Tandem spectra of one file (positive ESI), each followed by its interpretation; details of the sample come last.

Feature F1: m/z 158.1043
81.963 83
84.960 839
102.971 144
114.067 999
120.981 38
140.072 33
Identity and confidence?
Likely formula C5H11N5O ([M+H]+, ion C5H12N5O+). A better scan would help confirm this. tR 3.6 min.
Fragment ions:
114.067 C4H8N3O+ (loss of CH4N2)

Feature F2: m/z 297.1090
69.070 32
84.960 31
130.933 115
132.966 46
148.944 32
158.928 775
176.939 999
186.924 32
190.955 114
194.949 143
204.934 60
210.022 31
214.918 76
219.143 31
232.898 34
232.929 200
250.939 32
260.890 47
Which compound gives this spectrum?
Reads as inorganic or metal-containing ion. tR 3.6 min.

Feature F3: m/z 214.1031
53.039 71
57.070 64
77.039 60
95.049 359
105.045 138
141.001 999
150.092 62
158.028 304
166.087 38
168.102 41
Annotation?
Fragments with one fitting formula: 150.092 C9H12NO+, 95.049 C6H7O+, 57.070 C4H9+, 53.039 C4H5+. No confident formula. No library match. tR 3.6 min.

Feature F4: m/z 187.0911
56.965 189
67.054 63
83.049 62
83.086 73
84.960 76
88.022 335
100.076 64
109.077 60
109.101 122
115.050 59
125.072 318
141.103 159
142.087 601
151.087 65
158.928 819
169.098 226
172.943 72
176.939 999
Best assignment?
Fragments with one fitting formula: 141.103 C7H13N2O+, 125.072 C6H9N2O+, 109.101 C8H13+, 109.077 C6H9N2+, 100.076 C5H10NO+, 83.086 C6H11+, 83.049 C5H7O+, 67.054 C5H7+. No confident formula. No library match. tR 3.7 min.

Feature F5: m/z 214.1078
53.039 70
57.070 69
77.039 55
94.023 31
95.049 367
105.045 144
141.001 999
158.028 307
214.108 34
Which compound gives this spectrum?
Best ion formula, uncertain: C10H16NO4+. This spectrum alone may not be enough to confirm it. Some main peaks are unassigned, so the spectrum may be mixed. tR 3.7 min.

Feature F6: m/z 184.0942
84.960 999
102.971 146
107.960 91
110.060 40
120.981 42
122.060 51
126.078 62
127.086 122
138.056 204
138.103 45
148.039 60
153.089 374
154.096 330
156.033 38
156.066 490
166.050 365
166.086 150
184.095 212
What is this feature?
Fragments with one fitting formula: 138.056 C7H8NO2+. No confident formula. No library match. tR 3.7 min.

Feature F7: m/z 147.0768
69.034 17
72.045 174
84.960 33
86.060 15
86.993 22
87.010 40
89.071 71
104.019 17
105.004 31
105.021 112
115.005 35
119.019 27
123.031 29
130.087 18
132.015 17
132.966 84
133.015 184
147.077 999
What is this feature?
Likely formula C5H10N2O3 ([M+H]+, ion C5H11N2O3+). tR 3.8 min.

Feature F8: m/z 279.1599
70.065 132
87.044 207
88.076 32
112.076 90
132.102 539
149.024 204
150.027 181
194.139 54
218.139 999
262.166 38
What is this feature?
Fragments with one fitting formula: 132.102 C6H14NO2+, 112.076 C6H10NO+, 87.044 C4H7O2+, 70.065 C4H8N+. No confident formula. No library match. tR 3.8 min.

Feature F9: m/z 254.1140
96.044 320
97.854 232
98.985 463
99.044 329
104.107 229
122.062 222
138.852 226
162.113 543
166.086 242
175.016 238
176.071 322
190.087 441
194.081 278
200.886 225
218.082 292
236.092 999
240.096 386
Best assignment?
Fragments with one fitting formula: 162.113 C7H16NO3+, 104.107 C5H14NO+, 99.044 C5H7O2+, 96.044 C5H6NO+. No confident formula. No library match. tR 3.8 min.

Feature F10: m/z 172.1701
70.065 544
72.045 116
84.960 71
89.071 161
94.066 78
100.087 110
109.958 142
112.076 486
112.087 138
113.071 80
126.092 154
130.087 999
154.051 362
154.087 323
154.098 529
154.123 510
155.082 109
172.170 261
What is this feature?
Likely formula C10H21NO ([M+H]+, ion C10H22NO+). tR 3.8 min.

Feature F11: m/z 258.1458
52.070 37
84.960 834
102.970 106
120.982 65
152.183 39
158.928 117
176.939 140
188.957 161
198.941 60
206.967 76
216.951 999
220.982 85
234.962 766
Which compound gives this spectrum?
Reads as inorganic or metal-containing ion. tR 3.9 min.

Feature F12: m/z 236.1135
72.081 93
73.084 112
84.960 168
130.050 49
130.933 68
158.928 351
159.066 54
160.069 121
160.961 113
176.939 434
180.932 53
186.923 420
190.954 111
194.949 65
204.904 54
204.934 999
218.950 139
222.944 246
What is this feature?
Reads as inorganic or metal-containing ion. tR 4.0 min.

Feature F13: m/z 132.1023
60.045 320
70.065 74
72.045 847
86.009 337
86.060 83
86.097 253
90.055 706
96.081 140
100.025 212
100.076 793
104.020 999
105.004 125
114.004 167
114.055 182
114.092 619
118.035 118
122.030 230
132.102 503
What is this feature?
Likely formula C6H13NO2 ([M+H]+, ion C6H14NO2+). tR 4.0 min.
Fragment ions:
132.102 C6H14NO2+ (precursor)
114.092 C6H12NO+ (loss of H2O)
100.076 C5H10NO+ (loss of CH4O)
96.081 C6H10N+ (loss of 2 H2O)
90.055 C3H8NO2+ (loss of C3H6)
86.097 C5H12N+ (loss of CH2O2)
86.060 C4H8NO+ (loss of C2H6O)
72.045 C3H6NO+ (loss of C3H8O)
70.065 C4H8N+ (loss of C2H6O2)
60.045 C2H6NO+ (loss of C4H8O)

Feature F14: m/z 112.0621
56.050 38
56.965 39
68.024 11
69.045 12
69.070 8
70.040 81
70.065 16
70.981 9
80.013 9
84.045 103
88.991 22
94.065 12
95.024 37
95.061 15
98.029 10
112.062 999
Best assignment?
The ion is C3H6N5+. tR 4.0 min.

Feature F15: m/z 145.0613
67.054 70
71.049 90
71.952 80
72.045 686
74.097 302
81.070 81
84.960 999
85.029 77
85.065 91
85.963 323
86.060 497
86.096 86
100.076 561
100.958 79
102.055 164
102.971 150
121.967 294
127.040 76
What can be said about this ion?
Best ion formula, uncertain: C5H9N2O3+. A better scan would help confirm this. Some main peaks are unassigned, so the spectrum may be mixed. tR 4.1 min.

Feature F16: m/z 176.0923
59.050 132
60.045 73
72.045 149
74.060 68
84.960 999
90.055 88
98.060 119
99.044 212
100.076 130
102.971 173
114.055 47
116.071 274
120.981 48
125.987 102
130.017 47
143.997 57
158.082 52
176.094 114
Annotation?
Best ion formula, uncertain: C7H14NO4+. tR 4.1 min.

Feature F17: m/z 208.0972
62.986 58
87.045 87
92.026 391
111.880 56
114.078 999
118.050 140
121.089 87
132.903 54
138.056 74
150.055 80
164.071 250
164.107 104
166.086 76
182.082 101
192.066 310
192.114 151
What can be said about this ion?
Best ion formula, uncertain: C11H14NO3+. tR 4.2 min.
Fragment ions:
192.066 C10H10NO3+ (loss of CH4)
182.082 C9H12NO3+ (loss of C2H2)
166.086 C9H12NO2+ (loss of C2H2O)
164.107 C10H14NO+ (loss of CO2)
164.071 C9H10NO2+ (loss of C2H4O)
150.055 C8H8NO2+ (loss of C3H6O)
138.056 C7H8NO2+ (loss of C4H6O)
118.050 C4H8NO3+ (loss of C7H6)
92.026 C6H4O+•
87.045 C4H7O2+ (loss of C7H7NO)

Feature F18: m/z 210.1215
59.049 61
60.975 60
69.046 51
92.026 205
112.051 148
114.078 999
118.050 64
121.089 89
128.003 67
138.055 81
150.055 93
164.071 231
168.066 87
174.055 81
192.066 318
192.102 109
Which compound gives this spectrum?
Fragments with one fitting formula: 59.049 C3H7O+. No confident formula. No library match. tR 4.3 min.

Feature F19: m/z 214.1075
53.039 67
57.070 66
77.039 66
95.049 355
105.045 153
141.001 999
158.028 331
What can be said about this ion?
Fragments with one fitting formula: 105.045 C6H5N2+, 95.049 C6H7O+, 77.039 C6H5+, 57.070 C4H9+, 53.039 C4H5+. No confident formula. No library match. tR 4.3 min.

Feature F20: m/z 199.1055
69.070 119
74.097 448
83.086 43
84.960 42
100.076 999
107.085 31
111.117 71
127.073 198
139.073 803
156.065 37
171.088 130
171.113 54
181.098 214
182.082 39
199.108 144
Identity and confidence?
Likely formula C9H14N2O3 ([M+H]+, ion C9H15N2O3+). tR 4.4 min.
Fragment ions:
199.108 C9H15N2O3+ (precursor)
181.098 C9H13N2O2+ (loss of H2O)
171.113 C8H15N2O2+ (loss of CO)
111.117 C8H15+ (loss of CN2O3)
100.076 C5H10NO+ (loss of C4H5NO2)
83.086 C6H11+ (loss of C3H4N2O3)
74.097 C4H12N+ (loss of C5H3NO3)
69.070 C5H9+ (loss of C4H6N2O3)

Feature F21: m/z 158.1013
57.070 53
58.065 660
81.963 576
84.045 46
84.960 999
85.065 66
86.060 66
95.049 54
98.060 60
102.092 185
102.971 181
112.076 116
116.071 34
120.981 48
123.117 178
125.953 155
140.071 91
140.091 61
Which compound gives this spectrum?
Fragments with one fitting formula: 58.065 C3H8N+, 57.070 C4H9+. No confident formula. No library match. tR 4.4 min.

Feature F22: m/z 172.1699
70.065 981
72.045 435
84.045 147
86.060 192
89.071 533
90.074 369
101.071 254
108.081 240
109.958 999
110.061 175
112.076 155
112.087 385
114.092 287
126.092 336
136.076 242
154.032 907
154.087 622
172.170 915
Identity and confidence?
Likely formula C10H21NO ([M+H]+, ion C10H22NO+). tR 4.4 min.

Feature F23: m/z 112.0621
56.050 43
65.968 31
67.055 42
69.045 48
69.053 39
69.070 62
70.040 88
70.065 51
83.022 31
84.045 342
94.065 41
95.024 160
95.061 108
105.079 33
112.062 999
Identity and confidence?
The ion is C3H6N5+. tR 4.4 min.

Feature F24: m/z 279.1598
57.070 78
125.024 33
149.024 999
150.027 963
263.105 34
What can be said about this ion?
[M+H]+ of C16H22O4; a weak lead is Dibutyl phthalate, CCCCOC(=O)c1ccccc1C(=O)OCCCC or something close to it. Class: Benzene and substituted derivatives. tR 4.5 min.
Fragment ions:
149.024 C8H5O3+ (loss of C8H18O)
57.070 C4H9+
Possible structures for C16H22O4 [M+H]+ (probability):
Dibutyl phthalate, CCCCOC(=O)c1ccccc1C(=O)OCCCC, p=26%
Diisobutyl phthalate, CC(C)COC(=O)c1ccccc1C(=O)OCC(C)C, p=6%
Octyl hydrogen phthalate, CCCCCCCCOC(=O)c1ccccc1C(=O)O, p=4%
other, p=64%

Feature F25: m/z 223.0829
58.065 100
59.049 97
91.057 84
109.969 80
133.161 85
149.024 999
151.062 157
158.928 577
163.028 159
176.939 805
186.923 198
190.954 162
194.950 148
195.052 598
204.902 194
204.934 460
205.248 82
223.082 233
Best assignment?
Best ion formula, uncertain: C9H11N4O3+. A better scan would help confirm this. tR 4.6 min.

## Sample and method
Instrument: Q Exactive
Preparation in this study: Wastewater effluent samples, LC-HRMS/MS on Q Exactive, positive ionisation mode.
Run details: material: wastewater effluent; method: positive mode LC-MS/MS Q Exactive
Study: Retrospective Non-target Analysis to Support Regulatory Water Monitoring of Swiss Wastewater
